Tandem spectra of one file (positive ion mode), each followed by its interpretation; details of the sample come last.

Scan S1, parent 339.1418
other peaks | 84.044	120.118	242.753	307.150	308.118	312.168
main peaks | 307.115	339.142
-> Ion formula probably C15H24NaO7+. A better scan would help confirm this. Confidence 0.69. Retention time: 38 s.
Peaks:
  339.142: C15H24NaO7+ (precursor)
  307.115: C14H20NaO6+ (CH4O lost)

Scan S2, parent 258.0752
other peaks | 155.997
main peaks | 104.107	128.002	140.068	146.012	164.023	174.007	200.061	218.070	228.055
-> By mass alone: 104.107 C5H14NO+. Often a marker: 104.107 (choline); isomers are possible. Retention time: 33 s.

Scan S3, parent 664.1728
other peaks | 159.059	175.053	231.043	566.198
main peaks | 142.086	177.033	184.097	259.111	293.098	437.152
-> Losses from the precursor: H3PO4 to 566.198. Retention time: 35 s.

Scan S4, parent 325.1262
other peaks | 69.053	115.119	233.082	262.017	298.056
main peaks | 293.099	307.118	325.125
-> Ion formula probably C14H22NaO7+. A better scan would help confirm this. Confidence 0.87. Retention time: 32 s.
Peaks:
  325.125: C14H22NaO7+ (precursor)
  293.099: C13H18NaO6+ (CH4O lost)
  233.082: C13H13O4+ (CH9NaO3 lost)

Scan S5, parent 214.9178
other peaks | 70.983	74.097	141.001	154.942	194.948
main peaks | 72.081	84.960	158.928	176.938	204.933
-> Reads as inorganic or metal-containing ion. Confidence 0.80. Retention time: 39 s.

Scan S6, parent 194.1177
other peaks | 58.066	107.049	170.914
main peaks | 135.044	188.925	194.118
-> Tentatively (4-carboxyphenyl)methyl-trimethylazanium, C[N+](C)(C)Cc1ccc(C(=O)O)cc1 or a related isomer (C11H16NO2, [M]+). Confidence 0.52. Retention time: 38 s.
Peaks:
  194.118: C11H16NO2+ (precursor)
  135.044: C8H7O2+ (C3H9N lost)
  58.066: C3H8N+ (C8H8O2 lost)
Possible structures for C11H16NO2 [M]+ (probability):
  (4-carboxyphenyl)methyl-trimethylazanium, C[N+](C)(C)Cc1ccc(C(=O)O)cc1, p=39%
  (3-carboxyphenyl)methyl-trimethylazanium, C[N+](C)(C)Cc1cccc(C(=O)O)c1, p=3%
  something else, p=58%

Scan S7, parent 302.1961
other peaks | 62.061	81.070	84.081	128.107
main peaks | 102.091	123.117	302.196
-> Tentatively CC1(C)CC(OC(=O)CCC(=O)O)CC(C)(C)N1CCO (C15H27NO5, [M+H]+). Confidence 0.66. Retention time: 36 s.
Peaks:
  302.196: C15H28NO5+ (precursor)
  123.117: C9H15+ (C6H13NO5 lost)
  102.091: C5H12NO+
  81.070: C6H9+
  62.061: C2H8NO+
Possible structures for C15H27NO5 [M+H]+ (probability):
  CC1(C)CC(OC(=O)CCC(=O)O)CC(C)(C)N1CCO, p=66%
  CC1(C)CC(O)CC(C)(C)N1CCOC(=O)CCC(=O)O, p=5%
  CCON1C(C)(C)CC(OC(=O)CCC(=O)O)CC1(C)C, p=4%
  CC(O)N1C(C)(C)CC(OC(=O)CCC(=O)O)CC1(C)C, p=3%
  something else, p=22%

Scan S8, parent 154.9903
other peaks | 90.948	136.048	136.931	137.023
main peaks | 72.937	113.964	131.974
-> Reads as inorganic or metal-containing ion. Confidence 0.80. Retention time: 40 s.

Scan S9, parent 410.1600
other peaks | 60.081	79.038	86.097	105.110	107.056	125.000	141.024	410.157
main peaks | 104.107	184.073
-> By mass alone: 104.107 C5H14NO+, 86.097 C5H12N+. Often a marker: 104.107 (choline); isomers are possible. Retention time: 33 s.

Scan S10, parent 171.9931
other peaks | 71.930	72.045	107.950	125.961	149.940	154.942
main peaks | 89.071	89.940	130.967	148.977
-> Reads as inorganic or metal-containing ion. Confidence 0.80. Retention time: 38 s.

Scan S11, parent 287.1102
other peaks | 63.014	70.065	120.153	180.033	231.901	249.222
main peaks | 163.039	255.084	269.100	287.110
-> Losses from the precursor: H2O to 269.100, CH4O to 255.084. By mass alone: 70.065 C4H8N+. Retention time: 35 s.

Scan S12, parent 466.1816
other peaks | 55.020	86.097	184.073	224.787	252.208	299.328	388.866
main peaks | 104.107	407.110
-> A weak lead: LPC 9:1;O3, C17H34NO10P, [M+Na]+. Confidence 0.78. Retention time: 33 s.
Peaks:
  407.110: C14H25NaO10P+ (C3H9N lost)
  104.107: C5H14NO+
  86.097: C5H12N+

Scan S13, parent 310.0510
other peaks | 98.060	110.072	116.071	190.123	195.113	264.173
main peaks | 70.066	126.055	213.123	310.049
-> By mass alone: 126.055 C6H8NO2+, 98.060 C5H8NO+, 70.066 C4H8N+. Often a marker: 70.066 (proline immonium); isomers are possible. Retention time: 30 s.

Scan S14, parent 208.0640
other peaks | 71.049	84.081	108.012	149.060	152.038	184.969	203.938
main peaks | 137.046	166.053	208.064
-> Ion formula probably C7H14NO4S+. Another ion of the same compound would help confirm this. Confidence 0.61. Retention time: 31 s.
Peaks:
  208.064: C7H14NO4S+ (precursor)
  166.053: C5H12NO3S+ (C2H2O lost)
  152.038: C4H10NO3S+ (C3H4O lost)
  108.012: C2H6NO2S+ (C5H8O2 lost)
  84.081: C5H10N+ (C2H4O4S lost)
  71.049: C4H7O+ (C3H7NO3S lost)

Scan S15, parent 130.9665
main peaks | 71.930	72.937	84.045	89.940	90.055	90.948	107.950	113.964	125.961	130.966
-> Reads as iron adduct ion (FeC2H5NO2+). Confidence 0.97. Retention time: 38 s.

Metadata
Source: Mus musculus
Instrument: Q Exactive
Preparation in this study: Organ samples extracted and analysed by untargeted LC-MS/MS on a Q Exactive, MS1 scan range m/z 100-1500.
Sample metadata: material: heart; sex: female
Study: ABX 3D Mouse Plates 22-28
